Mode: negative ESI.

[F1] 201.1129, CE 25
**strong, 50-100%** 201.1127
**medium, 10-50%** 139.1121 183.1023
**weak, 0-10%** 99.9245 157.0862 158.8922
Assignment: Tentatively Sebacic acid, O=C(O)CCCCCCCCC(=O)O or a related isomer (C10H18O4, [M-H]-). This scan alone may not settle the call. Estimated probability 0.55. RT = 7.2 min.
Peaks: m/z 139.1121 C9H15O- (CH2O3 lost); m/z 157.0862 C8H13O3- (C2H4O lost); m/z 183.1023 C10H15O3- (H2O lost); m/z 201.1127 C10H17O4- precursor
Candidates for C10H18O4 [M-H]-, with the chance of each: Sebacic acid, O=C(O)CCCCCCCCC(=O)O 39%; none of these 61%

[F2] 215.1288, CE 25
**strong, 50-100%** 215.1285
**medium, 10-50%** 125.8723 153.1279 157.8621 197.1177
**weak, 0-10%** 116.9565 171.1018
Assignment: Likely formula C11H20O4 ([M-H]-, ion C11H19O4-). RT = 7.0 min

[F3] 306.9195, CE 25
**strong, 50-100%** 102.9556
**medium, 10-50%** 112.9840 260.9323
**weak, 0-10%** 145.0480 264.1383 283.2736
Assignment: Likely inorganic or metal-containing ion. Estimated probability 0.80. RT = 7.1 min

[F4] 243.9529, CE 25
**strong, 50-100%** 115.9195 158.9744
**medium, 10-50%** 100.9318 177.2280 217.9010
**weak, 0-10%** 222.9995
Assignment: Likely inorganic or metal-containing ion. Estimated probability 0.80. RT = 7.2 min

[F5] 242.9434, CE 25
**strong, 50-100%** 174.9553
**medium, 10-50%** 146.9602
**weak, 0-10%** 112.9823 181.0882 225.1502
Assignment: Likely inorganic or metal-containing ion. This scan alone may not settle the call. Estimated probability 0.78. RT = 7.0 min

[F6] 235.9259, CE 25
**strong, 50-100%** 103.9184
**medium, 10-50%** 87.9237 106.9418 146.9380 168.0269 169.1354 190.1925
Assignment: Likely inorganic or metal-containing ion. Estimated probability 0.80. RT = 7.0 min

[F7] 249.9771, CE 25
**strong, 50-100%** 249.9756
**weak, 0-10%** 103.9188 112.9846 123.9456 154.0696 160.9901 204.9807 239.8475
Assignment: Likely inorganic or metal-containing ion. Estimated probability 0.80. RT = 7.2 min

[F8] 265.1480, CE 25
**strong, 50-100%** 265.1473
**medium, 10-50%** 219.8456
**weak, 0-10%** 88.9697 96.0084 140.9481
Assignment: Best ion formula, uncertain: C12H25O4S-. RT = 7.2 min

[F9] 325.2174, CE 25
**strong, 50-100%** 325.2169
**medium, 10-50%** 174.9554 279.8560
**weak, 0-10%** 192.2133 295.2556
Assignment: Best ion formula, uncertain: C22H29O2-. RT = 7.2 min

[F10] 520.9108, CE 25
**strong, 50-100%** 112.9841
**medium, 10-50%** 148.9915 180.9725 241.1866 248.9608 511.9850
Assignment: Likely inorganic or metal-containing ion. Estimated probability 0.80. RT = 7.1 min

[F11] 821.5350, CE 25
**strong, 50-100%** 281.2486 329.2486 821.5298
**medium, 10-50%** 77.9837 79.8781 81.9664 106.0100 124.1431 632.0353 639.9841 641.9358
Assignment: Best ion formula, uncertain: C46H78O10P-. RT = 7.1 min.
Peaks: m/z 281.2486 C18H33O2-; m/z 329.2486 C22H33O2-; m/z 821.5298 C46H78O10P- precursor

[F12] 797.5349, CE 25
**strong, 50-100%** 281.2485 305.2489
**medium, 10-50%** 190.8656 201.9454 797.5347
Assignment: Likely formula C44H79O10P ([M-H]-, ion C44H78O10P-). Estimated probability 0.86. RT = 7.2 min.
Peaks: m/z 281.2485 C18H33O2-; m/z 305.2489 C20H33O2-; m/z 797.5347 C44H78O10P- precursor

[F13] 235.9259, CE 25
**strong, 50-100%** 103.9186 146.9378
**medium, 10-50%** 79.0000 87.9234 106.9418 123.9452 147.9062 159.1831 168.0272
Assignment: Likely inorganic or metal-containing ion. Estimated probability 0.80. RT = 7.2 min

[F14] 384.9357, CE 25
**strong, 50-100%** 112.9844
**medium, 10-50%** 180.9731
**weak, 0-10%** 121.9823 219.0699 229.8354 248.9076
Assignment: Likely salt cluster ion: C6O6F9Na2-. Estimated probability 0.94. RT = 7.2 min

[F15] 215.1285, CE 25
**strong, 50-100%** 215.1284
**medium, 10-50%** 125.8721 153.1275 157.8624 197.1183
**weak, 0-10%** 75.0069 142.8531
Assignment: Likely formula C11H20O4 ([M-H]-, ion C11H19O4-). RT = 7.2 min

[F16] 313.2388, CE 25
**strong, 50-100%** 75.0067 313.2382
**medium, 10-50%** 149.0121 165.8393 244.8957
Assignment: Best ion formula, uncertain: C18H33O4-. Much of the strong signal is not assigned to this ion. RT = 7.2 min

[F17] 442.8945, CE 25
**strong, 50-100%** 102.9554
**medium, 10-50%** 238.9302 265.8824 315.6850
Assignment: Likely inorganic or metal-containing ion. Estimated probability 0.65. RT = 7.2 min

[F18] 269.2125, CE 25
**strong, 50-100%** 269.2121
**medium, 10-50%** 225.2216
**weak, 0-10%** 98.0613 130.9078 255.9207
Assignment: Best ion formula, uncertain: C16H29O3-. RT = 7.1 min

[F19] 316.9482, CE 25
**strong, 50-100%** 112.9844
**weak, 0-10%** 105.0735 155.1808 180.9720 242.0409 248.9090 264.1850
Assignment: Likely inorganic or metal-containing ion. Estimated probability 0.80. RT = 7.2 min

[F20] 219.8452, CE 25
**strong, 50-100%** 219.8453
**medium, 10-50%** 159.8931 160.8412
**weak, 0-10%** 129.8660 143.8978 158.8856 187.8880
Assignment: Likely inorganic or metal-containing ion. Estimated probability 0.80. RT = 7.2 min

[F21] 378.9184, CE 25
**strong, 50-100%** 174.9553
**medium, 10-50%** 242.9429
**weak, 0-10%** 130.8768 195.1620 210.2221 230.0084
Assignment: Likely inorganic or metal-containing ion. Estimated probability 0.65. RT = 7.1 min

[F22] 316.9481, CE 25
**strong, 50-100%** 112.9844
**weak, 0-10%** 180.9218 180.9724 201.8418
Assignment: Likely salt cluster ion: C5H5O10Na4-. Estimated probability 0.91. RT = 7.1 min

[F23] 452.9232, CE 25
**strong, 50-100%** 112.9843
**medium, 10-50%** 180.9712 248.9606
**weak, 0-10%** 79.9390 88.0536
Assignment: Likely salt cluster ion: C7H7O14Na6-. Estimated probability 0.91. RT = 7.1 min

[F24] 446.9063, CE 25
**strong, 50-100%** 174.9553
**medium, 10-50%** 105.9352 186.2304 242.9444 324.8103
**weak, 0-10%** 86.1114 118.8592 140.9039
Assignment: Likely inorganic or metal-containing ion. Estimated probability 0.65. RT = 7.1 min

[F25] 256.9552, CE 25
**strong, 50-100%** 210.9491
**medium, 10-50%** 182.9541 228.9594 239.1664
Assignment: Likely inorganic or metal-containing ion. Estimated probability 0.80. RT = 7.2 min

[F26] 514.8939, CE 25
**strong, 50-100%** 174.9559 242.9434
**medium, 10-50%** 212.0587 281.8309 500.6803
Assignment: Likely inorganic or metal-containing ion. Estimated probability 0.65. RT = 7.1 min

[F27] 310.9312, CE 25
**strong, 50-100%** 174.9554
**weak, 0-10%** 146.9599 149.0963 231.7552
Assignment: Likely inorganic or metal-containing ion. Estimated probability 0.65. The spectrum may be mixed. RT = 7.2 min

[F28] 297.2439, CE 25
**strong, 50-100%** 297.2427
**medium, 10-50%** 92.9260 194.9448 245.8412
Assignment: Best ion formula, uncertain: C18H33O3-. RT = 7.2 min

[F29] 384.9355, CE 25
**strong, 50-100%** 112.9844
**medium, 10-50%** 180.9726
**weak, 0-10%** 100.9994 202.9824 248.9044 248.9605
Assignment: Likely salt cluster ion: C6O6F9Na2-. Estimated probability 0.96. RT = 7.1 min

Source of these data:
Organism: Homo sapiens
Acquired on: Thermo Q Exactive Orbitrap
Sample: blank or medium control
Study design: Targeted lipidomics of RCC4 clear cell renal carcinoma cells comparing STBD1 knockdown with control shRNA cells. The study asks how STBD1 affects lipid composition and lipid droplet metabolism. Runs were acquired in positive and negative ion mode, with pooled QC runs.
Extract: methanol-chloroform lipid extraction
Genotype: control shRNA (shNC)
Medium: DMEM with 10% fetal bovine serum
Material: renal cancer cells
Strain: RCC4
Method: negative ion mode
Data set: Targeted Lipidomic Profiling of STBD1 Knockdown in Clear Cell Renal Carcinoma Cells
